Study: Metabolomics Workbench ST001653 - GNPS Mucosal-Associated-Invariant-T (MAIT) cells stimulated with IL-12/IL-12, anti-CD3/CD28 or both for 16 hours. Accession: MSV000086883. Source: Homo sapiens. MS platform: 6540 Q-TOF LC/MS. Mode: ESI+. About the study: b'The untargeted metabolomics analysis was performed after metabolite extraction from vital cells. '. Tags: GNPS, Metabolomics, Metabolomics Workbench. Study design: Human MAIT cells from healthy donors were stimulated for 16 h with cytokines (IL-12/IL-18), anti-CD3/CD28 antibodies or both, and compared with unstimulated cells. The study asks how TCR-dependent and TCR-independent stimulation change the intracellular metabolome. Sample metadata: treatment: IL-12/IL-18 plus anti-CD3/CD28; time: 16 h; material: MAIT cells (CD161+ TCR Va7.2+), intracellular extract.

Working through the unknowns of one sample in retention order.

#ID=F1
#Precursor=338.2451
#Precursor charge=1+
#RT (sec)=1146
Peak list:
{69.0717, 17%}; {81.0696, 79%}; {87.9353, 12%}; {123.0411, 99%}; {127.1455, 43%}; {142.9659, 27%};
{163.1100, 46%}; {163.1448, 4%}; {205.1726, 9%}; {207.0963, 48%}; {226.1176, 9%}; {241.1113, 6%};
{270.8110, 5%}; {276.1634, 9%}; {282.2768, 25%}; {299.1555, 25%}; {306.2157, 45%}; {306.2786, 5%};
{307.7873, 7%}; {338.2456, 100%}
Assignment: Tentative composition C18H37KNO2+. This ion alone may not settle the call. Some main peaks are unassigned, so the spectrum may be mixed.

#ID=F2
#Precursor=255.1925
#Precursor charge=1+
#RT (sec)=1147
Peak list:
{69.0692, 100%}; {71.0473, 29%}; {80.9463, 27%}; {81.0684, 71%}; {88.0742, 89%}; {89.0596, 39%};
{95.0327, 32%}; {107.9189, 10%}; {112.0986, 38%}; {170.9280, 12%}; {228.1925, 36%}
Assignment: Small ions: 89.0596 C4H9O2+. Commonly read as 89.0596 (polyethylene glycol unit), though other structures fit.

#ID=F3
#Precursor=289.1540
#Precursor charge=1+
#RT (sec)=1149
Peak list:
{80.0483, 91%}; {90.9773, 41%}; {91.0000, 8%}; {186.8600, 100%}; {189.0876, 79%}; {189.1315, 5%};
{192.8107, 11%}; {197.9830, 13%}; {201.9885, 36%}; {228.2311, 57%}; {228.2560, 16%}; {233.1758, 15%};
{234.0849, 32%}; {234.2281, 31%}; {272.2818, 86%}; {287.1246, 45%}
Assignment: Tentative composition C12H27NaO4P+. A better scan would help confirm this. Some main peaks are unassigned, so the spectrum may be mixed.

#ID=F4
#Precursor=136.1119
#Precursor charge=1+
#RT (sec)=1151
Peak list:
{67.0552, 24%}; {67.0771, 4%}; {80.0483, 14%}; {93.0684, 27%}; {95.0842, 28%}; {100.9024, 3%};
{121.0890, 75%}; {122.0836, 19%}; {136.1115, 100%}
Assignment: The ion is C9H14N+. A better scan would help confirm this.

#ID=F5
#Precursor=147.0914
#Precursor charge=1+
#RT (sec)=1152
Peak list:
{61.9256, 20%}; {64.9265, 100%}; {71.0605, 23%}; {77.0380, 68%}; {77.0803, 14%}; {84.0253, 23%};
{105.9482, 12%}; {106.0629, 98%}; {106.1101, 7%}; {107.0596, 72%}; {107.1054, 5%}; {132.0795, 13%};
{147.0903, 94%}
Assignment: Tentative composition C9H11N2+. A better scan would help confirm this.

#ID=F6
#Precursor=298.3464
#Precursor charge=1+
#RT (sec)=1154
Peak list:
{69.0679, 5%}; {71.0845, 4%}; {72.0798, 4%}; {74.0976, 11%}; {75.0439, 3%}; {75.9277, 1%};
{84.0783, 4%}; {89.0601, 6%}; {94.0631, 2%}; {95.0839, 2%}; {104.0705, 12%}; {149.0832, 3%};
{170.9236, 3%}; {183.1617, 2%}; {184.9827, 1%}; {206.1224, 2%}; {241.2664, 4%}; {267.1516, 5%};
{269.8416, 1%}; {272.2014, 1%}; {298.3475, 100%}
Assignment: Tentative composition C20H44N+.

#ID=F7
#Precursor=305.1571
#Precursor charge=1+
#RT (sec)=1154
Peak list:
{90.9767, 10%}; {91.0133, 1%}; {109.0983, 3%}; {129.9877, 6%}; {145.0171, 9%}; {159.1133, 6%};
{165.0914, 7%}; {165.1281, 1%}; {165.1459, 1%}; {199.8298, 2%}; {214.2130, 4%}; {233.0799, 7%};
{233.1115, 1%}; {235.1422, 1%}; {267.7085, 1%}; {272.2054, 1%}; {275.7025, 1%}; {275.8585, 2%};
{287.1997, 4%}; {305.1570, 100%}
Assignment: Small ions: 165.1281 C11H17O+, 165.0914 C10H13O2+.

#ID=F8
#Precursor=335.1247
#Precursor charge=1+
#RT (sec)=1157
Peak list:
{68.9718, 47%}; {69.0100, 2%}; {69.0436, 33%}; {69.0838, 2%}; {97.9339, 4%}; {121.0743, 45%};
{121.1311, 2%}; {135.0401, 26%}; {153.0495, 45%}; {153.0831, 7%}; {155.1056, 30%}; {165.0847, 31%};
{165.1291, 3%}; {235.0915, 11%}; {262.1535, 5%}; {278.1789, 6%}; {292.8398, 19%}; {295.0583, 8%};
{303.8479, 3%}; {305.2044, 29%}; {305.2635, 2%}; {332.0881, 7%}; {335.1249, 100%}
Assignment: Tentative composition C19H20NaO4+. A better scan would help confirm this. Some main peaks are unassigned, so the spectrum may be mixed.

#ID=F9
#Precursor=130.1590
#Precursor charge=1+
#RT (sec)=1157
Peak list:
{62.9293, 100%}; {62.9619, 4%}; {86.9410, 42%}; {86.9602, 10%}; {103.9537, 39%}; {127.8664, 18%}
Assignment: The ion is C8H20N+. Some main peaks are unassigned, so the spectrum may be mixed.

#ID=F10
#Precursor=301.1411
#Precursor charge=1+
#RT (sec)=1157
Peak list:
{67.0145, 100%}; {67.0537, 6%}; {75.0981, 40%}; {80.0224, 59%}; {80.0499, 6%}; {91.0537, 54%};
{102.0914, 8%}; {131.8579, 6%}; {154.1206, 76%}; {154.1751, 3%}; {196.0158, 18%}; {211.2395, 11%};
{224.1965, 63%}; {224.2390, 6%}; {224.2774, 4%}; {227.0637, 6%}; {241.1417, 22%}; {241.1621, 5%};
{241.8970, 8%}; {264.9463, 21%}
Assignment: Tentative composition C16H22NaO4+.

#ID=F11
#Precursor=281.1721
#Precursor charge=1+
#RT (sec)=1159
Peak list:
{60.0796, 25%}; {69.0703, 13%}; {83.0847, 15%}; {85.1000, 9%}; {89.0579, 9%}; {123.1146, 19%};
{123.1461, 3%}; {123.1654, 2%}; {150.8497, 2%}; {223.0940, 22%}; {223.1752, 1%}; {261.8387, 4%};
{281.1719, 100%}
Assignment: C14H26NaO4+; most likely C14H26O4 as [M+Na]+. No structure assigned. Likely class: Fatty Acyls. This ion alone may not settle the call. (p = 0.93).
Fragment ions: 281.1719 = C14H26NaO4+ precursor | 223.0940 = C10H16NaO4+ | 85.1000 = C6H13+ | 83.0847 = C6H11+ | 69.0703 = C5H9+

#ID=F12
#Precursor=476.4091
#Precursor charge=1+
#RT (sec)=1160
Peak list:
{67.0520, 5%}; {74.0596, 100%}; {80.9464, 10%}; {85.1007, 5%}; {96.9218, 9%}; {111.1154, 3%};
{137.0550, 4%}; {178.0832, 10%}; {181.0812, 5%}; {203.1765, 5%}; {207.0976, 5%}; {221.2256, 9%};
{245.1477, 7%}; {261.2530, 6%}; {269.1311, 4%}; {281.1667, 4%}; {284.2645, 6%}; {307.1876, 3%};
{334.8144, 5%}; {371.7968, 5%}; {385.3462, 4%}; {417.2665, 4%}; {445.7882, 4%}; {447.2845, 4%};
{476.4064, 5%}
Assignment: Tentative composition C30H54NO3+. (p = 0.57).
Fragment ions: 476.4064 = C30H54NO3+ precursor | 221.2256 = C16H29+ | 85.1007 = C6H13+ | 74.0596 = C3H8NO+

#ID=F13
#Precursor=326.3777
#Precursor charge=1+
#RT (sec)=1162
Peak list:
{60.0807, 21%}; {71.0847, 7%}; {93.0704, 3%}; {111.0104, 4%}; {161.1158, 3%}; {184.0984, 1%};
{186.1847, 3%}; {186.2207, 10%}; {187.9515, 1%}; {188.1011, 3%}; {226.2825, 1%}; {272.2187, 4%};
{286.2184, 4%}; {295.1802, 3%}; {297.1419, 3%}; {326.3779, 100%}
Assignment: Tentatively Didecyl-dimethylammonium, CCCCCCCCCC[N+](C)(C)CCCCCCCCCC or a related isomer (C22H48N, [M]+). Likely class: Organonitrogen compounds. (p = 0.61).
Fragment ions: 326.3779 = C22H48N+ precursor | 186.2207 = C12H28N+ | 71.0847 = C5H11+ | 60.0807 = C3H10N+
Possible structures for C22H48N [M]+ (probability): Didecyl-dimethylammonium, CCCCCCCCCC[N+](C)(C)CCCCCCCCCC (0.44) | not listed (0.56)

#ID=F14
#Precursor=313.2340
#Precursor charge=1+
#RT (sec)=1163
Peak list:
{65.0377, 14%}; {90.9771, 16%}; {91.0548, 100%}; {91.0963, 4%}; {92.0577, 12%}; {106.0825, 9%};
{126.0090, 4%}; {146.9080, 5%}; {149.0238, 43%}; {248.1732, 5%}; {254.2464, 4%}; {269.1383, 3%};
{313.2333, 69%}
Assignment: Small ions: 91.0548 C7H7+, 65.0377 C5H5+. Commonly read as 91.0548 (benzyl or tropylium), though other structures fit.

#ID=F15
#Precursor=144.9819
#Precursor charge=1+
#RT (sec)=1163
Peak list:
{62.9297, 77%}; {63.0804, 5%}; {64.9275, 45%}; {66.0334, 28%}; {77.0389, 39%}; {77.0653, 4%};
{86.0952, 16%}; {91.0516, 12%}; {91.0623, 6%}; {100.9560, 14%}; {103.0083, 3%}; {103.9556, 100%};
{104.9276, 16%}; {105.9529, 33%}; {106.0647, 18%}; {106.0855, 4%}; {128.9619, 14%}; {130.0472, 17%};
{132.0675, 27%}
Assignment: Likely inorganic or metal-containing ion. (p = 0.80)
